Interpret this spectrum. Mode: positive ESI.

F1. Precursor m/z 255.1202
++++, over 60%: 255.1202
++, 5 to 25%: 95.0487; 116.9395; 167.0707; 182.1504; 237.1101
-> Precursor loses H2O to 237.1101. Fragments: 167.0707 C9H11O3+, 95.0487 C6H7O+. Ion formula probably C11H20NaO5+. tR 106 s.
Ranked candidates for C11H20O5 [M+Na]+: 0.10 diethyl 3-hydroxy-3-methylhexanedioate, CCOC(=O)CCC(C)(O)CC(=O)OCC | 0.90 none of these

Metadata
Species: Homo sapiens
Instrument: Q Exactive
Sample: time: day 6; clinical group: Staphylococcus aureus device infection; treatment: bacteriophage therapy with antibiotics; extract: ethanol-water (1:1); material: nasal cavity swab; method: C18 reverse phase, positive ESI, Q Exactive
Dataset: Bacteriophage
Tags: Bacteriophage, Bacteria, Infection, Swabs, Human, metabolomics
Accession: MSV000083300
